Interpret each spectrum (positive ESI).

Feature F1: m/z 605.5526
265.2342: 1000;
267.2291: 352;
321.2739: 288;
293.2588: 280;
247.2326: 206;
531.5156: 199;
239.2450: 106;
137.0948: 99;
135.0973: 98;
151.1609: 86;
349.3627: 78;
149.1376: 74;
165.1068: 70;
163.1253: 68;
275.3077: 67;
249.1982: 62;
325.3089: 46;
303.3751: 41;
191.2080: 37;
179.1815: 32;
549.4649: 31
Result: Best ion formula, uncertain: C39H73O4+. Much of the strong signal is not assigned to this ion. RT 18.7 min.

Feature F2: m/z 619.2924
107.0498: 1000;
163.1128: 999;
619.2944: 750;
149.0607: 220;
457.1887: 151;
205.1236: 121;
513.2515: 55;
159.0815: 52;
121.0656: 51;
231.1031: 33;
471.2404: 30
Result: Formula candidates: C36H43O9+, score 0.54. If right, neutral C36H42O9, [M+H]+. Under C36H43O9+: main product ions: 513.2515 C29H37O8+, 457.1887 C25H29O8+, 205.1236 C13H17O2+, 163.1128 C11H15O+, 159.0815 C11H11O+, 149.0607 C9H9O2+, 121.0656 C8H9O+, 107.0498 C7H7O+. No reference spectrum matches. RT 19.1 min.

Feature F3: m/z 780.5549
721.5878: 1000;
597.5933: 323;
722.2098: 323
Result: Best ion formula, uncertain: C42H80NNaO8P+. A better scan would help confirm this. RT 19.2 min.

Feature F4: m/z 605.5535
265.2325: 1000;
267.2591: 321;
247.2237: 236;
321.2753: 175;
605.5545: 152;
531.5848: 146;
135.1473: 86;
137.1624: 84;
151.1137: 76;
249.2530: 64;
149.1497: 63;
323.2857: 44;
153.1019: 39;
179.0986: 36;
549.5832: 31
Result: Best ion formula, uncertain: C39H73O4+. A better scan would help confirm this. Much of the strong signal is not assigned to this ion. RT 18.8 min.

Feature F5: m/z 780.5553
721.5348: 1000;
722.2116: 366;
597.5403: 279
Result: Best ion formula, uncertain: C42H80NNaO8P+. RT 18.9 min.

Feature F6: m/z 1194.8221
563.2310: 1000;
731.4198: 702 [C44H59O9+];
675.3568: 609 [C40H51O9+];
619.2941: 595;
219.1757: 491 [C15H23O+];
787.4818: 286 [C48H67O9+];
899.6083: 253 [C56H83O9+];
843.5452: 243 [C52H75O9+];
415.1779: 133 [C23H27O7+];
729.2950: 119 [C41H45O12+];
259.1710: 102 [C17H23O2+];
711.2826: 84;
471.2406: 77 [C27H35O7+];
260.1743: 61;
527.3035: 60;
205.1234: 51 [C13H17O2+];
823.4124: 48;
767.3450: 44;
163.1127: 36;
879.4706: 34;
785.3556: 32
Result: Best ion formula, uncertain: C73H112NO12+. RT 19.2 min.

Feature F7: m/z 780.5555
146.9828: 1000 [C2H5NaO4P+];
597.4893: 831;
575.5071: 432 [C37H67O4+];
721.4826: 257 [C39H71NaO8P+ loss of C3H9N];
780.5576: 99 [C42H80NNaO8P+ precursor];
184.0745: 60;
465.2404: 31
Result: Likely formula C42H80NO8P ([M+Na]+, ion C42H80NNaO8P+). RT 19.3 min.

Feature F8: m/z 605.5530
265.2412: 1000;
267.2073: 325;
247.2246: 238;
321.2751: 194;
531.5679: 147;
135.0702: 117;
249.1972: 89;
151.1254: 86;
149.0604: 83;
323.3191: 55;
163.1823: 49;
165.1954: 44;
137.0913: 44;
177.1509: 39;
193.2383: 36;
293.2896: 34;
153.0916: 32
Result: Composition C39H73O4+; not identified further. A better scan would help confirm this. Much of the strong signal is not assigned to this ion. RT 19.0 min.

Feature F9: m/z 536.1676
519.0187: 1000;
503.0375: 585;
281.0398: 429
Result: Likely siloxane background ion. A better scan would help confirm this. RT 19.0 min.

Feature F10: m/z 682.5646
264.2702: 1000 [C18H34N+];
252.2703: 119 [C17H34N+];
282.2809: 113 [C18H36NO+];
504.5171: 39
Result: Likely the lipid HexCer 34:1;O2 (C40H77NO8, [M+H-H2O]+). RT 19.3 min.

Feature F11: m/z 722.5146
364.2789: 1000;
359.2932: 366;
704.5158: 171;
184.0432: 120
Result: Best ion formula, uncertain: C41H73NO7P+. A better scan would help confirm this. RT 19.1 min.

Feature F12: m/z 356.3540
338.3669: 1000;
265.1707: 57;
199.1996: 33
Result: Composition C22H46NO2+; not identified further. Much of the strong signal is not assigned to this ion. RT 19.2 min.

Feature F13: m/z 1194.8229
563.2304: 1000;
731.4192: 720 [C44H59O9+];
675.3563: 660 [C40H51O9+];
619.2935: 584;
219.1755: 421 [C15H23O+];
787.4823: 281 [C48H67O9+];
899.6079: 272 [C56H83O9+];
843.5448: 255 [C52H75O9+];
729.2938: 155 [C41H45O12+];
415.1774: 116 [C23H27O7+];
711.2834: 91;
471.2410: 73 [C27H35O7+];
527.3015: 62;
767.3420: 52;
205.1233: 42 [C13H17O2+];
823.4087: 39;
785.3570: 34;
879.4703: 33
Result: Best ion formula, uncertain: C73H112NO12+. RT 19.0 min.

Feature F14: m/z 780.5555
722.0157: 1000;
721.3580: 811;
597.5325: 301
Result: Composition C42H80NNaO8P+; not identified further. A better scan would help confirm this. Much of the strong signal is not assigned to this ion. RT 19.3 min.

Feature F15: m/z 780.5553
146.9827: 1000 [C2H5NaO4P+];
597.4893: 731;
575.5071: 437 [C37H67O4+];
721.4825: 243 [C39H71NaO8P+ loss of C3H9N];
780.5562: 100 [C42H80NNaO8P+ precursor];
439.2251: 36
Result: Likely formula C42H80NO8P ([M+Na]+, ion C42H80NNaO8P+). Likely class: Glycerophospholipids. RT 18.9 min.

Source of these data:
Sample origin: Homo sapiens
MS platform: LTQ Orbitrap Velos
Sample: time: 48 h; material: cells; treatment: viral protein orf10 plasmid; strain: HEK293T
Data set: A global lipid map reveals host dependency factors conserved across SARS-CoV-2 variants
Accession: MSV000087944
